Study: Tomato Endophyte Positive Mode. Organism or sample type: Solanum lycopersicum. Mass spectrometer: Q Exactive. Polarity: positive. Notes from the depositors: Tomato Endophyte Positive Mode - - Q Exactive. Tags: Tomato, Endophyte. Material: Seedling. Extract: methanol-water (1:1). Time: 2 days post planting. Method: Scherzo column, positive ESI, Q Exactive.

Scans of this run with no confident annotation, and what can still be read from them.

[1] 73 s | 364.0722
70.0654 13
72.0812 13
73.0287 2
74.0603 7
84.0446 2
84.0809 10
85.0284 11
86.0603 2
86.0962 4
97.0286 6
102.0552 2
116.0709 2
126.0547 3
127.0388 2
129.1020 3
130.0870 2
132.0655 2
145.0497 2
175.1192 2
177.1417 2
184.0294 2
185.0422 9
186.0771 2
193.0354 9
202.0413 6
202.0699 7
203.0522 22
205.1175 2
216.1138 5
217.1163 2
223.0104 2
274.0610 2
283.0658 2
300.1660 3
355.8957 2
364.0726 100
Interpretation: By mass alone: 132.0655 C5H10NO3+, 127.0388 C6H7O3+, 116.0709 C5H10NO2+, 102.0552 C4H8NO2+, 97.0286 C5H5O2+, 86.0962 C5H12N+, 86.0603 C4H8NO+, 85.0284 C4H5O2+, 84.0809 C5H10N+, 84.0446 C4H6NO+, 74.0603 C3H8NO+, 73.0287 C3H5O2+, 72.0812 C4H10N+, 70.0654 C4H8N+. Possible markers: 86.0962 (leucine or isoleucine immonium), 84.0809 (lysine or pipecolate immonium), 70.0654 (proline immonium). Formula: undetermined. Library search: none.

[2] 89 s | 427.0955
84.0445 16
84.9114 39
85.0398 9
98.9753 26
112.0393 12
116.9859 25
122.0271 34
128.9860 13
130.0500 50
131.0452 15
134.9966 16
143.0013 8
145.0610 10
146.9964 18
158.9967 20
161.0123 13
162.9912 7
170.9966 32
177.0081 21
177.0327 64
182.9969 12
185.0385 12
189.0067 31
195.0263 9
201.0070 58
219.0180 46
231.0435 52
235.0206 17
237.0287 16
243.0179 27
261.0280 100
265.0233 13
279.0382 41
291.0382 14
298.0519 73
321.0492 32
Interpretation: Likely metal adduct ion.

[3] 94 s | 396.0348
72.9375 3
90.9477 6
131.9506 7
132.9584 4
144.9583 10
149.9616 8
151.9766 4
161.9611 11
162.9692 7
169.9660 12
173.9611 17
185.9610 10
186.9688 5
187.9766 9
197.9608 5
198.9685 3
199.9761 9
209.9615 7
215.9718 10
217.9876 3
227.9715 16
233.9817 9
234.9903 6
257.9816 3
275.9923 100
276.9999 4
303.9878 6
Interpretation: Likely inorganic or metal-containing ion.

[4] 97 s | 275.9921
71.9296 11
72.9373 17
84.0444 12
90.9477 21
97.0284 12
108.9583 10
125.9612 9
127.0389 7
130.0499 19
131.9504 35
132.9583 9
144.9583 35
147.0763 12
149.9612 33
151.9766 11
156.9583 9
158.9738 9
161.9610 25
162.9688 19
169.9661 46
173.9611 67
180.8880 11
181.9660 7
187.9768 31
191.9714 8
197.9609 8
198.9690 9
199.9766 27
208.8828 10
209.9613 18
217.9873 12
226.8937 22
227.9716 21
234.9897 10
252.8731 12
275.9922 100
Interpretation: Likely inorganic or metal-containing ion.

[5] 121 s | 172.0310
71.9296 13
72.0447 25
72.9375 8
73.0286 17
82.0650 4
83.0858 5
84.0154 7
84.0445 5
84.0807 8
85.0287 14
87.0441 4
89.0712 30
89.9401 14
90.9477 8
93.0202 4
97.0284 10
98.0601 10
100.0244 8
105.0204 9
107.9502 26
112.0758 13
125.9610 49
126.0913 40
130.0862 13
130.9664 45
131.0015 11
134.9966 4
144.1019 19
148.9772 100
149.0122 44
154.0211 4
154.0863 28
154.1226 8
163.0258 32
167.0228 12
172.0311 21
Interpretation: By mass alone: 98.0601 C5H8NO+, 97.0284 C5H5O2+. Formula: undetermined. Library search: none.

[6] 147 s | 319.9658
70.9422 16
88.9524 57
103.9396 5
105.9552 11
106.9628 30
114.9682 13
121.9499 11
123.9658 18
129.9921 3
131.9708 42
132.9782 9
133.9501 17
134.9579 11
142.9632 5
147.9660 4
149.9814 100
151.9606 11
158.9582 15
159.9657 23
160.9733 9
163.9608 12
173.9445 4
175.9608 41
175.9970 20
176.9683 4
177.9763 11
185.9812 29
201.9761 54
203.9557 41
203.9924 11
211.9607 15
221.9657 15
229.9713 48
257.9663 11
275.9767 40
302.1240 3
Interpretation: Likely inorganic or metal-containing ion.

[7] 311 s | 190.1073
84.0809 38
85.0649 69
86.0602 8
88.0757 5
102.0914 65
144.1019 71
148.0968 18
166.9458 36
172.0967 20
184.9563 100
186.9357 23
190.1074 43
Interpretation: Ion formula C8H16NO4+; adduct and structure open.
Peak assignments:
  190.1074: C8H16NO4+ precursor
  172.0967: C8H14NO3+
  148.0968: C6H14NO3+
  144.1019: C7H14NO2+
  102.0914: C5H12NO+
  88.0757: C4H10NO+
  86.0602: C4H8NO+
  85.0649: C5H9O+
  84.0809: C5H10N+

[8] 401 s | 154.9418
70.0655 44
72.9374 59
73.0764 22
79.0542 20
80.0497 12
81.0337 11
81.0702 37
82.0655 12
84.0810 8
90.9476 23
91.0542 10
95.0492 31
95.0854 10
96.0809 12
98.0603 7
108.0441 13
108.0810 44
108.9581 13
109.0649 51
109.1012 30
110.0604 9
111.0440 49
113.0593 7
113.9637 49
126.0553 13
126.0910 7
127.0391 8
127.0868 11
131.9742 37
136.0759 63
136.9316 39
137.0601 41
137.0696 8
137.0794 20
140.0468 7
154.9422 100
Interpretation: Losses from the precursor: H2O to 136.9316. Formula: undetermined. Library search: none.

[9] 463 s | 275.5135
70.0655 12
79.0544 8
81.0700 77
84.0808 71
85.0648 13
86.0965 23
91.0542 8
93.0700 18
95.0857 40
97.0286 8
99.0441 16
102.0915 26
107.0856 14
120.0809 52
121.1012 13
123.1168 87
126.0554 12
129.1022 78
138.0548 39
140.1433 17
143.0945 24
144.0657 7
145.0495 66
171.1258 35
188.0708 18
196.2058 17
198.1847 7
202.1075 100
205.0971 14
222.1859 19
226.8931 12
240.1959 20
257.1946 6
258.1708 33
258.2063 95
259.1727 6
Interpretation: By mass alone: 70.0655 C4H8N+. Formula: undetermined. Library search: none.

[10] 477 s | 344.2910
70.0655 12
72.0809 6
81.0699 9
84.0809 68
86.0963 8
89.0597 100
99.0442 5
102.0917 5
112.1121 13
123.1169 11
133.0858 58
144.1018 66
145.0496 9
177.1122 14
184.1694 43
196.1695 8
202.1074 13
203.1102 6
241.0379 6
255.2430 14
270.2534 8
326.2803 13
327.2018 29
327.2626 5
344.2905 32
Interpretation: Ion formula probably C18H38N3O3+.
Peak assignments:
  344.2905: C18H38N3O3+ precursor
  326.2803: C18H36N3O2+
  270.2534: C15H32N3O+
  255.2430: C15H31N2O+
  196.1695: C12H22NO+
  184.1694: C11H22NO+
  144.1018: C7H14NO2+
  123.1169: C9H15+
  112.1121: C7H14N+
  102.0917: C5H12NO+
  99.0442: C5H7O2+
  86.0963: C5H12N+
  84.0809: C5H10N+
  81.0699: C6H9+
  72.0809: C4H10N+
  70.0655: C4H8N+

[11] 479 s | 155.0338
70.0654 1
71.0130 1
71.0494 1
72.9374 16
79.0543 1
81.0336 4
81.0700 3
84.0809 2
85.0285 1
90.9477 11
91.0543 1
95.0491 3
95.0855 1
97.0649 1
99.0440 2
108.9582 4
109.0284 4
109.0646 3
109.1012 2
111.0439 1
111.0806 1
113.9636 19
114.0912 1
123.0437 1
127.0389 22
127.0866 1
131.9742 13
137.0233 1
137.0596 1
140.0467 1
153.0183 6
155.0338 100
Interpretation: Ion formula probably C7H7O4+. This spectrum alone may not be enough to confirm it.

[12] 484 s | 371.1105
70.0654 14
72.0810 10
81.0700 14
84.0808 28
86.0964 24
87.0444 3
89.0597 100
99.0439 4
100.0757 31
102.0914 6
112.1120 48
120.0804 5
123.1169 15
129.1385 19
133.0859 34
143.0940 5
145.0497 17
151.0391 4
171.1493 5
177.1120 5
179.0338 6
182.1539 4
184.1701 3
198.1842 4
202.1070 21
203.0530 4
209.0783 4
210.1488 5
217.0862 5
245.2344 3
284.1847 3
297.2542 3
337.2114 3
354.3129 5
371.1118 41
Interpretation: By mass alone: 133.0859 C6H13O3+, 129.1385 C7H17N2+, 123.1169 C9H15+, 112.1120 C7H14N+, 102.0914 C5H12NO+, 100.0757 C5H10NO+, 89.0597 C4H9O2+, 86.0964 C5H12N+, 84.0808 C5H10N+, 81.0700 C6H9+, 72.0810 C4H10N+, 70.0654 C4H8N+. Possible markers: 133.0859 (polyethylene glycol unit), 89.0597 (polyethylene glycol unit), 86.0964 (leucine or isoleucine immonium). Formula: undetermined. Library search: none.

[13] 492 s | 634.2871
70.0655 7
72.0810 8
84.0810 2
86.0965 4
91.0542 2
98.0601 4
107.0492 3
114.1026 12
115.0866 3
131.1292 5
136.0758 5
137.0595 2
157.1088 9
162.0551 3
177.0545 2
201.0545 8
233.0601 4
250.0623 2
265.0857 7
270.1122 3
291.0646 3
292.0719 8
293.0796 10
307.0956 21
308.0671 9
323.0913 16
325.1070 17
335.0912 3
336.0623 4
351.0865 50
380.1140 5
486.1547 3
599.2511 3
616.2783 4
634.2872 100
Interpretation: Ion formula probably C33H40N5O8+.
Peak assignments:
  634.2872: C33H40N5O8+ precursor
  616.2783: C33H38N5O7+
  599.2511: C33H35N4O7+
  486.1547: C28H24NO7+
  380.1140: C21H18NO6+
  351.0865: C20H15O6+
  336.0623: C17H10N3O5+
  308.0671: C16H10N3O4+
  307.0956: C19H15O4+
  292.0719: C16H10N3O3+
  291.0646: C18H11O4+
  270.1122: C16H16NO3+
  265.0857: C17H13O3+
  233.0601: C16H9O2+
  201.0545: C12H9O3+
  162.0551: C9H8NO2+
  157.1088: C6H13N4O+
  136.0758: C8H10NO+
  131.1292: C5H15N4+
  115.0866: C5H11N2O+
  114.1026: C5H12N3+
  107.0492: C7H7O+
  98.0601: C5H8NO+
  86.0965: C5H12N+
  72.0810: C4H10N+
  70.0655: C4H8N+

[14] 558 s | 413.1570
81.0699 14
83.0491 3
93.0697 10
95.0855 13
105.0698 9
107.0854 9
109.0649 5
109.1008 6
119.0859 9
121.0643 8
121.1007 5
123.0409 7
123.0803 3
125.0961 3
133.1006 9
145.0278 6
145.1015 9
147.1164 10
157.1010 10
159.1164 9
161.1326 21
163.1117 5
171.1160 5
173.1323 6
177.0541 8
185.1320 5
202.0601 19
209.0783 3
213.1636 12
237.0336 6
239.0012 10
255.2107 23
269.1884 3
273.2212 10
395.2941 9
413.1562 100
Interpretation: Ion formula probably C21H26NaO7+.
Peak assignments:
  413.1562: C21H26NaO7+ precursor
  213.1636: C16H21+
  209.0783: C9H14NaO4+
  202.0601: C10H11NaO3+•
  185.1320: C14H17+
  177.0541: C10H9O3+
  173.1323: C13H17+
  171.1160: C13H15+
  163.1117: C11H15O+
  161.1326: C12H17+
  159.1164: C12H15+
  157.1010: C12H13+
  147.1164: C11H15+
  145.1015: C11H13+
  145.0278: C9H5O2+
  133.1006: C10H13+
  125.0961: C8H13O+
  123.0803: C8H11O+
  123.0409: C5H8NaO2+
  121.1007: C9H13+
  121.0643: C8H9O+
  119.0859: C9H11+
  109.1008: C8H13+
  109.0649: C7H9O+
  107.0854: C8H11+
  105.0698: C8H9+
  95.0855: C7H11+
  93.0697: C7H9+
  83.0491: C5H7O+
  81.0699: C6H9+

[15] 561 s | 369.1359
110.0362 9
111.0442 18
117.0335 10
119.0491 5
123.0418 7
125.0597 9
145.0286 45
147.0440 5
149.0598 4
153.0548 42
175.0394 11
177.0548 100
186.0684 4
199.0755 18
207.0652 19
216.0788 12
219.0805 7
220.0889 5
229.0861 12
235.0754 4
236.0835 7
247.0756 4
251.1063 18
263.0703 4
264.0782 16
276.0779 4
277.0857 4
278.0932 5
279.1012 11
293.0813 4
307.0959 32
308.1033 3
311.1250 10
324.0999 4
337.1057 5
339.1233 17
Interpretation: By mass alone: 153.0548 C8H9O3+, 125.0597 C7H9O2+, 111.0442 C6H7O2+. Formula: undetermined. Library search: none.

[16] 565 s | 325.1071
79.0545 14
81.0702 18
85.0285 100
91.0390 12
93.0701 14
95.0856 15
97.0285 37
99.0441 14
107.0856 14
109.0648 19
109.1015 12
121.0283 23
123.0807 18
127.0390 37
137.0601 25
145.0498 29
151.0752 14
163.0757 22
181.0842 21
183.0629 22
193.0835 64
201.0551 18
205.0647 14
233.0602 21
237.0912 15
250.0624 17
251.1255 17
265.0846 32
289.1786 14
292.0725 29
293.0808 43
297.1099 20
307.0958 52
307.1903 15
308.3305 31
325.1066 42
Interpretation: Ion formula C19H17O5+; adduct and structure open. This scan alone may not settle the call.
Peak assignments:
  325.1066: C19H17O5+ precursor
  307.0958: C19H15O4+
  293.0808: C18H13O4+
  292.0725: C18H12O4+•
  250.0624: C16H10O3+•
  237.0912: C16H13O2+
  233.0602: C16H9O2+
  205.0647: C15H9O+
  201.0551: C12H9O3+
  163.0757: C10H11O2+
  151.0752: C9H11O2+
  145.0498: C6H9O4+
  137.0601: C8H9O2+
  127.0390: C6H7O3+
  123.0807: C8H11O+
  121.0283: C7H5O2+
  109.0648: C7H9O+
  107.0856: C8H11+
  99.0441: C5H7O2+
  97.0285: C5H5O2+
  95.0856: C7H11+
  93.0701: C7H9+
  91.0390: C3H7O3+
  85.0285: C4H5O2+
  81.0702: C6H9+
  79.0545: C6H7+
Possible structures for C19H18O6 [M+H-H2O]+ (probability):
  22% Decarboxylated 8,5'-diferulic acid, COc1cc(C=Cc2cc(C=CC(=O)O)cc(OC)c2O)ccc1O
  78% none of these
